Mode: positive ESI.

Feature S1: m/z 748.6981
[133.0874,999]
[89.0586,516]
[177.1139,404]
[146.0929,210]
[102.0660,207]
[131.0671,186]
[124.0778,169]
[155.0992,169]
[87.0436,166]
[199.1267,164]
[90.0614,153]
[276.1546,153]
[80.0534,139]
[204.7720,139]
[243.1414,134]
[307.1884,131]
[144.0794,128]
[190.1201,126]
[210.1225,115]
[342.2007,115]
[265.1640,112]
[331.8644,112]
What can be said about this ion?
Best ion formula, uncertain: C51H90NO2+. Some main peaks are unassigned, so the spectrum may be mixed. Retention 4.2 min.

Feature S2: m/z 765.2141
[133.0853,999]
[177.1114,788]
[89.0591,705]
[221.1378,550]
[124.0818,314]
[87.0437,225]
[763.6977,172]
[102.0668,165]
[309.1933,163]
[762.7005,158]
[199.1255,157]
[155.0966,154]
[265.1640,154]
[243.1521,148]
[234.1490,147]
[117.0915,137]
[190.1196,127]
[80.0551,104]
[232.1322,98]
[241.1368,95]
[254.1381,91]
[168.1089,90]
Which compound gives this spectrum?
Low-mass fragments fit 117.0915 C6H13O2+, 89.0591 C4H9O2+, 87.0437 C4H7O2+. Often a marker: 89.0591 (polyethylene glycol unit); isomers are possible. Formula: undetermined. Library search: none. Retention 4.2 min.

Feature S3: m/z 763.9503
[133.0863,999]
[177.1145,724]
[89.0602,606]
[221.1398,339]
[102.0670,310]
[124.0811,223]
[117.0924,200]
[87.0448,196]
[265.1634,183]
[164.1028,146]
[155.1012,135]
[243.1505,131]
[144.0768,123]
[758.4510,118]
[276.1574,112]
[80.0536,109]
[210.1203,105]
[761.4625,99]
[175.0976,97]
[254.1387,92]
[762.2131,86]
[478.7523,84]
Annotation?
Low-mass fragments fit 144.0768 C5H10N3O2+, 133.0863 C6H13O3+, 89.0602 C4H9O2+, 87.0448 C4H7O2+. Often a marker: 133.0863 (polyethylene glycol unit), 89.0602 (polyethylene glycol unit); isomers are possible. Formula: undetermined. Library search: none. Retention 4.2 min.

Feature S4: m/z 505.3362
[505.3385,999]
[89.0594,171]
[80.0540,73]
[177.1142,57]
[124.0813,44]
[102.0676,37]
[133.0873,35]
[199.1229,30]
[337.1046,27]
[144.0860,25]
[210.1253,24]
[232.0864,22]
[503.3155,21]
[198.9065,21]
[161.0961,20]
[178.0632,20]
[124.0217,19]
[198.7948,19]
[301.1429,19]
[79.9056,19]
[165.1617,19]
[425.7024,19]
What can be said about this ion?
Best ion formula, uncertain: C29H46NO6+. What was isolated is the M+1 isotope of that ion. Retention 4.2 min.

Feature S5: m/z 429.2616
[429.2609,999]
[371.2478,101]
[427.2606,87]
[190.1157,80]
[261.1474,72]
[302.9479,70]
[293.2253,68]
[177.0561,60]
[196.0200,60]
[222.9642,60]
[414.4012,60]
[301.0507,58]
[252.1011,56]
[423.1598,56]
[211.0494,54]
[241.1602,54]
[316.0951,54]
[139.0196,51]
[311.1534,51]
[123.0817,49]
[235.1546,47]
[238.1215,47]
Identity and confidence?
Best ion formula, uncertain: C24H38NaO5+. A better scan would help confirm this. Retention 4.2 min.

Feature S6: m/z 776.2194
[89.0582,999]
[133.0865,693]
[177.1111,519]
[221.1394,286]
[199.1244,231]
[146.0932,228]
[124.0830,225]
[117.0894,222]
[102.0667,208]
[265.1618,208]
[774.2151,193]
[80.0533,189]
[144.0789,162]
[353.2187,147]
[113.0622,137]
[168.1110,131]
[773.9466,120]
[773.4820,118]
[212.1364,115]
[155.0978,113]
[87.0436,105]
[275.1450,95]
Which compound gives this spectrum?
Low-mass fragments fit 133.0865 C6H13O3+, 87.0436 C4H7O2+. Often a marker: 133.0865 (polyethylene glycol unit); isomers are possible. Formula: undetermined. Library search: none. Retention 4.2 min.

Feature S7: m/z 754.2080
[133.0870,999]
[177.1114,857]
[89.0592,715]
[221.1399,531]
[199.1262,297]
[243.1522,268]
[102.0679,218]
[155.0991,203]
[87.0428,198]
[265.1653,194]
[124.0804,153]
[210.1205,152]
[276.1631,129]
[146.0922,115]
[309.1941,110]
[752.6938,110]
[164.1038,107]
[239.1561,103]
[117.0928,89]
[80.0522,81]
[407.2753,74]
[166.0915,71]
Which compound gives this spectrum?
Low-mass fragments fit 146.0922 C5H12N3O2+, 89.0592 C4H9O2+. Often a marker: 89.0592 (polyethylene glycol unit); isomers are possible. Formula: undetermined. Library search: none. Retention 4.2 min.

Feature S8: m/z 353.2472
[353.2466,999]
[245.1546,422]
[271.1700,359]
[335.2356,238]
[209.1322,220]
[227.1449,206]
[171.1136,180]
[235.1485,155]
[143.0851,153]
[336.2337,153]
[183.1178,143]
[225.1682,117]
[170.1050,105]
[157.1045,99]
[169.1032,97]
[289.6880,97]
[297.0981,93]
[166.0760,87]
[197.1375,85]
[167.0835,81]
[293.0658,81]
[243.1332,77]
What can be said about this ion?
The ion is C24H33O2+. A better scan would help confirm this. Retention 4.2 min.

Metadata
Organism or sample type: Homo sapiens
Instrument: impact
Study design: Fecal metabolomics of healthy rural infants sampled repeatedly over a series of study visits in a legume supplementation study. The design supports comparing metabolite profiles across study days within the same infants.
Clinical group: healthy
Material: feces
Method: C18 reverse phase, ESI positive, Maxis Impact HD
Extract: ethanol-water (9:1)
Time: day 18
Data set: Malawi Legume Study
MassIVE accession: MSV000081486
